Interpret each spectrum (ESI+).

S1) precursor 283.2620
{79.0544, 8} C6H7+, {81.0700, 68} C6H9+, {83.0857, 32} C6H11+, {85.0648, 9} C5H9O+, {85.1013, 16} C6H13+, {93.0699, 23} C7H9+, {95.0855, 88} C7H11+, {97.1012, 21} C7H13+, {107.0857, 16} C8H11+, {109.1011, 37} C8H13+, {111.1169, 17} C8H15+, {121.1012, 35} C9H13+, {123.1170, 21} C9H15+, {135.1170, 33} C10H15+, {149.1323, 16} C11H17+, {163.1484, 16}, {231.8997, 23}, {242.2843, 100}, {247.2427, 25} C18H31+ (loss of 2 H2O), {265.2160, 20}, {265.2526, 28} C18H33O+ (loss of H2O), {283.2620, 46} C18H35O2+ precursor
Result: Composition C18H35O2+; not identified further. (p = 1.00). RT = 352 s

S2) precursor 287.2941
{81.0702, 5} C6H9+, {83.0857, 77} C6H11+, {85.1013, 15} C6H13+, {95.0856, 3}, {97.1012, 100} C7H13+, {111.1169, 55} C8H15+, {125.1327, 16} C9H17+, {193.0034, 8}, {269.1889, 5}
Result: Tentatively octadecane-1,11-diol, CCCCCCCC(O)CCCCCCCCCCO or a related isomer (C18H38O2, [M+H]+). Class: Fatty Acyls. (p = 0.51). RT = 354 s.
Structure candidates for C18H38O2 [M+H]+, most likely first: octadecane-1,7-diol, CCCCCCCCCCCC(O)CCCCCCO: 7%; octadecane-1,12-diol, CCCCCCC(O)CCCCCCCCCCCO: 7%; octadecane-1,8-diol, CCCCCCCCCCC(O)CCCCCCCO: 6%; octadecane-1,11-diol, CCCCCCCC(O)CCCCCCCCCCO: 5%; none of these: 75%

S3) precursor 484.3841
{83.0857, 2}, {85.1013, 25} C6H13+, {87.0442, 2}, {89.0597, 100} C4H9O2+, {117.0909, 4} C6H13O2+, {133.0859, 62} C6H13O3+, {141.1634, 2}, {177.1122, 20} C8H17O4+, {185.1897, 4} C12H25O+, {221.1388, 4}, {229.2163, 9} C14H29O2+, {239.1480, 2}, {273.2427, 5}, {327.2007, 16} C14H31O8+, {467.3578, 18} C24H51O8+ (loss of NH3)
Result: Tentatively CCCCCCCCCCOCCOCCOCCOCCOCCOCCOCCO or a related isomer (C24H50O8, [M+NH4]+). (p = 0.66). RT = 358 s.
Structure candidates for C24H50O8 [M+NH4]+, most likely first: CCCCCCCCCCOCCOCCOCCOCCOCCOCCOCCO: 66%; none of these: 34%

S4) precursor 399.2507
{83.0857, 22} C6H11+, {98.9841, 12} H4O4P+, {101.0961, 33} C6H13O+, {124.9998, 4} C2H6O4P+, {143.0105, 15} C2H8O5P+, {199.0730, 100} C6H16O5P+, {296.2941, 40}, {299.1610, 44} C12H28O6P+, {381.3156, 28}, {399.2503, 7} C18H40O7P+ precursor
Result: [M+H]+ of C18H39O7P, probably Tri(butoxyethyl)phosphate, CCCCOCCOP(=O)(OCCOCCCC)OCCOCCCC. Class: Organic phosphoric acids and derivatives. (p = 0.89). RT = 359 s.
Structure candidates for C18H39O7P [M+H]+, most likely first: Tri(butoxyethyl)phosphate, CCCCOCCOP(=O)(OCCOCCCC)OCCOCCCC: 89%; none of these: 11%

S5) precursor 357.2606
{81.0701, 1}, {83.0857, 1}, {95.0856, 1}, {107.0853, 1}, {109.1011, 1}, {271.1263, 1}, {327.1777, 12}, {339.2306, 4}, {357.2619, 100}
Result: Composition C18H38NaO5+; not identified further. This ion alone may not settle the call. RT = 359 s

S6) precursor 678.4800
{85.1012, 26} C6H13+, {87.0442, 25} C4H7O2+, {89.0598, 100} C4H9O2+, {91.9303, 4}, {121.0650, 14} C8H9O+, {131.0705, 5} C6H11O3+, {133.0859, 75} C6H13O3+, {135.0804, 3}, {147.0807, 13} C10H11O+, {149.0962, 4}, {165.0912, 13} C10H13O2+, {175.0957, 3}, {177.1122, 26} C8H17O4+, {177.1261, 5}, {191.1063, 4}, {247.2061, 22} C17H27O+, {273.2219, 4}, {291.2312, 33} C19H31O2+, {335.2573, 6} C21H35O3+, {535.3099, 3}, {661.4513, 15} C35H65O11+ (loss of NH3), {678.4734, 11} C35H68NO11+ precursor
Result: Tentatively CCCCCCCCCc1ccc(OCCOCCOCCOCCOCCOCCOCCOCCOCCOCCO)cc1 or a related isomer (C35H64O11, [M+NH4]+). Class: Phenol ethers. (p = 0.52). RT = 364 s.
Structure candidates for C35H64O11 [M+NH4]+, most likely first: CCCCCCCCCc1ccc(OCCOCCOCCOCCOCCOCCOCCOCCOCCOCCO)cc1: 18%; CCCCCCC(C)(C)c1ccc(OCCOCCOCCOCCOCCOCCOCCOCCOCCOCCO)cc1: 14%; CC(C)CC(C)CC(C)c1ccc(OCCOCCOCCOCCOCCOCCOCCOCCOCCOCCO)cc1: 6%; none of these: 62%

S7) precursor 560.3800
{85.1013, 15} C6H13+, {87.0441, 65} C4H7O2+, {89.0598, 32} C4H9O2+, {103.0389, 100} C4H7O3+, {121.0648, 27} C8H9O+, {131.0701, 35} C6H11O3+, {133.0859, 15} C6H13O3+, {135.0805, 8} C9H11O+, {147.0655, 18} C6H11O4+, {147.0810, 8} C10H11O+, {165.0914, 19} C10H13O2+, {175.0966, 7} C8H15O4+, {179.1060, 5} C11H15O2+, {209.1174, 6} C12H17O3+, {235.1161, 5}, {247.2057, 22} C17H27O+, {283.2633, 4} C18H35O2+, {285.1685, 7} C15H25O5+, {291.2318, 26} C19H31O2+, {363.0151, 5}, {417.2117, 5} C20H33O9+, {560.3814, 7} C29H54NO9+ precursor
Result: Tentatively CCCCCCCCCc1ccc(OCCOCCOCCOCCOCCOCCOCC(=O)O)cc1 or a related isomer (C29H50O9, [M+NH4]+). (p = 0.52). RT = 364 s.
Structure candidates for C29H50O9 [M+NH4]+, most likely first: CCCCCCCCCc1ccc(OCCOCCOCCOCCOCCOCCOCC(=O)O)cc1: 36%; CCC(C)CCC(CC)c1ccc(OCCOCCOCCOCCOCCOCCOCC(=O)O)cc1: 8%; none of these: 56%

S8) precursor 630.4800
{85.1013, 19} C6H13+, {87.0441, 9} C4H7O2+, {89.0598, 100} C4H9O2+, {97.1009, 2}, {117.0911, 6} C6H13O2+, {133.0860, 51} C6H13O3+, {177.1127, 15} C8H17O4+, {243.2318, 5} C15H31O2+, {613.4493, 7} C31H65O11+ (loss of NH3)
Result: Tentatively CCCCCCCCCCCOCCOCCOCCOCCOCCOCCOCCOCCOCCOCCO or a related isomer (C31H64O11, [M+NH4]+). (p = 0.58). RT = 365 s.
Structure candidates for C31H64O11 [M+NH4]+, most likely first: CCCCCCCCCCCOCCOCCOCCOCCOCCOCCOCCOCCOCCOCCO: 58%; none of these: 42%

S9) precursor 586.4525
{85.1013, 21} C6H13+, {87.0441, 5} C4H7O2+, {89.0597, 100} C4H9O2+, {97.1012, 5} C7H13+, {117.0913, 8} C6H13O2+, {133.0859, 62} C6H13O3+, {155.1792, 2}, {177.1124, 21} C8H17O4+, {243.2320, 7} C15H31O2+, {281.2472, 22} C18H33O2+, {287.2576, 6} C17H35O3+, {415.2529, 4}, {447.3478, 2}, {569.4250, 12} C29H61O10+ (loss of NH3), {586.4536, 2} C29H64NO10+ precursor
Result: Tentatively CCCCCCCCCCCOCCOCCOCCOCCOCCOCCOCCOCCOCCO or a related isomer (C29H60O10, [M+NH4]+). (p = 0.70). RT = 366 s.
Structure candidates for C29H60O10 [M+NH4]+, most likely first: CCCCCCCCCCCOCCOCCOCCOCCOCCOCCOCCOCCOCCO: 70%; none of these: 30%

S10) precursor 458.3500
{85.1013, 23} C6H13+, {87.0443, 5} C4H7O2+, {89.0597, 96}, {91.0543, 2}, {93.0699, 9} C7H9+, {121.0647, 83} C8H9O+, {133.0858, 75}, {135.0804, 4} C9H11O+, {139.0759, 2}, {147.0804, 10} C10H11O+, {165.0910, 55} C10H13O2+, {177.1117, 7}, {209.1173, 20} C12H17O3+, {227.1283, 6} C12H19O4+, {247.2054, 18} C17H27O+, {271.1529, 5} C14H23O5+, {291.2312, 23}, {315.1800, 100} C16H27O6+, {441.3215, 29} C25H45O6+ (loss of NH3)
Result: Tentatively CCCCCCCCCc1ccc(OCCOCCOCCOCCOCCO)cc1 or a related isomer (C25H44O6, [M+NH4]+). Class: Benzene and substituted derivatives. (p = 0.51). RT = 367 s.
Structure candidates for C25H44O6 [M+NH4]+, most likely first: CCCCCCC(C)(C)c1ccc(OCCOCCOCCOCCOCCO)cc1: 28%; CCCCCCCCCc1ccc(OCCOCCOCCOCCOCCO)cc1: 14%; none of these: 58%

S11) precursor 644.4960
{83.0856, 2}, {85.1013, 14} C6H13+, {87.0440, 7} C4H7O2+, {89.0598, 100} C4H9O2+, {97.1013, 3}, {107.0703, 2}, {117.0911, 8} C6H13O2+, {133.0859, 54} C6H13O3+, {177.1119, 16} C8H17O4+, {221.1387, 2}, {257.2474, 10} C16H33O2+, {301.2733, 4}, {459.2844, 3}, {627.4677, 7} C32H67O11+ (loss of NH3), {644.4910, 4} C32H70NO11+ precursor
Result: Tentatively CCCCCCCCCCCCOCCOCCOCCOCCOCCOCCOCCOCCOCCOCCO or a related isomer (C32H66O11, [M+NH4]+). (p = 0.67). RT = 374 s.
Structure candidates for C32H66O11 [M+NH4]+, most likely first: CCCCCCCCCCCCOCCOCCOCCOCCOCCOCCOCCOCCOCCOCCO: 67%; CC(C)CC(C)CC(CC(C)C)OCCOCCOCCOCCOCCOCCOCCOCCOCCOCCO: 3%; none of these: 30%

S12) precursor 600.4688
{85.1014, 19} C6H13+, {87.0441, 6} C4H7O2+, {89.0598, 100} C4H9O2+, {97.1013, 3}, {99.1170, 3}, {117.0908, 8} C6H13O2+, {133.0860, 58} C6H13O3+, {177.1122, 18} C8H17O4+, {257.2472, 7} C16H33O2+, {301.2733, 5} C18H37O3+, {415.2550, 4}, {583.4418, 9} C30H63O10+ (loss of NH3), {600.4688, 5} C30H66NO10+ precursor
Result: Tentatively CCCCCCCCCCOCC(C)OCC(C)OCCOCCOCCOCCOCCOCCOCCO or a related isomer (C30H62O10, [M+NH4]+). Class: Organooxygen compounds. (p = 0.50). RT = 374 s.
Structure candidates for C30H62O10 [M+NH4]+, most likely first: CCCCCCCCCCOCC(C)OCC(C)OCCOCCOCCOCCOCCOCCOCCO: 50%; Polidocanol, CCCCCCCCCCCCOCCOCCOCCOCCOCCOCCOCCOCCOCCO: 3%; none of these: 47%

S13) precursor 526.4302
{85.1012, 7} C6H13+, {89.0598, 49}, {117.0910, 2}, {133.0859, 30}, {171.0148, 7}, {177.1125, 7}, {271.1289, 4}, {272.1312, 5}, {327.2007, 5} C14H31O8+, {440.3188, 7}, {508.4187, 90} C27H58NO7+ (loss of H2O), {509.4058, 7} C27H57O8+ (loss of NH3), {510.3996, 12} C26H56NO8+ (loss of CH4), {526.4290, 100} C27H60NO8+ precursor
Result: Tentative composition C27H60NO8+. The call may need more than this one scan. (p = 0.55). RT = 387 s

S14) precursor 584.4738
{85.1013, 17} C6H13+, {87.0445, 4} C4H7O2+, {89.0598, 100} C4H9O2+, {91.0751, 2}, {99.1168, 3}, {111.1169, 2}, {117.0908, 8} C6H13O2+, {125.1325, 2}, {133.0860, 58} C6H13O3+, {177.1120, 19} C8H17O4+, {285.2783, 8} C18H37O2+, {328.1252, 2}, {329.3039, 3}, {371.2281, 4}, {447.3480, 3}, {567.4454, 12} C30H63O9+ (loss of NH3)
Result: Tentatively CCCCCCCCCCCCCCOCCOCCOCCOCCOCCOCCOCCOCCO or a related isomer (C30H62O9, [M+NH4]+). Class: Organooxygen compounds. (p = 0.65). RT = 398 s.
Structure candidates for C30H62O9 [M+NH4]+, most likely first: CCCCCCCCCCCCCCOCCOCCOCCOCCOCCOCCOCCOCCO: 65%; none of these: 35%

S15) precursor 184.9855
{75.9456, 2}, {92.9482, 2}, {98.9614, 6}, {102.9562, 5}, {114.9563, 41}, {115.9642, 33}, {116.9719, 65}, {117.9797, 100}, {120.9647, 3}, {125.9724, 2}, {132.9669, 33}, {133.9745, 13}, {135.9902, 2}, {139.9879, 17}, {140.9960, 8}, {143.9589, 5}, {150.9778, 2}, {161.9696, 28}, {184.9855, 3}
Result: Likely inorganic or metal-containing ion. (p = 0.80). RT = 399 s

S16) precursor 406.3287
{283.2628, 37} C18H35O2+, {360.3238, 77} C22H43NNaO+ (loss of CH2O2), {373.0921, 2}, {406.3302, 100} C23H45NNaO3+ precursor
Result: Ion C23H45NNaO3+, likely [M+Na]+ of C23H45NO3; structure open. This ion alone may not settle the call. (p = 0.88). RT = 403 s

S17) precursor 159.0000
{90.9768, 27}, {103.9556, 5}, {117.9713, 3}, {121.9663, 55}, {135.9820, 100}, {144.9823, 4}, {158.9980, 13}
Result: Likely inorganic or metal-containing ion. (p = 0.80). RT = 450 s

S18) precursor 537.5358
{281.2950, 32} C18H37N2+, {282.2789, 100} C18H36NO+, {299.3051, 19} C18H39N2O+, {537.5386, 7} C34H69N2O2+ precursor
Result: Likely N-[2-(hexadecanoylamino)ethyl]hexadecanamide, CCCCCCCCCCCCCCCC(=O)NCCNC(=O)CCCCCCCCCCCCCCC or a close isomer (C34H68N2O2, [M+H]+). Class: Fatty Acyls. (p = 0.73). RT = 457 s.
Structure candidates for C34H68N2O2 [M+H]+, most likely first: N-[2-(hexadecanoylamino)ethyl]hexadecanamide, CCCCCCCCCCCCCCCC(=O)NCCNC(=O)CCCCCCCCCCCCCCC: 73%; 2-hexyl-N-[2-(2-hexyldecanoylamino)ethyl]decanamide, CCCCCCCCC(CCCCCC)C(=O)NCCNC(=O)C(CCCCCC)CCCCCCCC: 4%; none of these: 23%

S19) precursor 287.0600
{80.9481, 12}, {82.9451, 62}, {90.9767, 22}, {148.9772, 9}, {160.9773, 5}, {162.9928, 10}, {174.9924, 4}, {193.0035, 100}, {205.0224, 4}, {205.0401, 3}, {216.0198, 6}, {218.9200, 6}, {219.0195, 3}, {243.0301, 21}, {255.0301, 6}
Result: Likely iron adduct ion: FeC14H17NO2+. (p = 0.58). RT = 483 s

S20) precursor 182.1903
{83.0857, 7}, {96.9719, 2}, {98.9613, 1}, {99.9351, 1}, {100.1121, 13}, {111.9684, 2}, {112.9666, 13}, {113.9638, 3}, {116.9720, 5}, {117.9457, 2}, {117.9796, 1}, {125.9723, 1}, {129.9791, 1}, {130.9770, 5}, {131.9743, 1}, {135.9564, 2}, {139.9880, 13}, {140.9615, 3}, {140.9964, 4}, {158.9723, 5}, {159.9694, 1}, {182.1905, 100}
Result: Tentative composition C12H24N+. RT = 484 s

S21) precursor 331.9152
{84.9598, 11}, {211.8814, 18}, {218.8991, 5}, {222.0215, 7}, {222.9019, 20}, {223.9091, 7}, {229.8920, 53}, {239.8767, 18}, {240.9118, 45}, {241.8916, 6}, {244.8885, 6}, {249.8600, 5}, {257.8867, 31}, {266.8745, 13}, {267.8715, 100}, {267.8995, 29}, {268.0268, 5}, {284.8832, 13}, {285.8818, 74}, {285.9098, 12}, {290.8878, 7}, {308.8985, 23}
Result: Likely inorganic or metal-containing ion. (p = 0.80). RT = 489 s

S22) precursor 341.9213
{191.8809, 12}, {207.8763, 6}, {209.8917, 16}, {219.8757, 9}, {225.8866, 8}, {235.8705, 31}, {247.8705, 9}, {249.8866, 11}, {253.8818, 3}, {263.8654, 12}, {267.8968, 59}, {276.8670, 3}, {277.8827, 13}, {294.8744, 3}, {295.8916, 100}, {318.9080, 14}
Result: Likely inorganic or metal-containing ion. (p = 0.80). RT = 490 s

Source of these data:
Mass spectrometer: Q Exactive
Run type: blank
Method: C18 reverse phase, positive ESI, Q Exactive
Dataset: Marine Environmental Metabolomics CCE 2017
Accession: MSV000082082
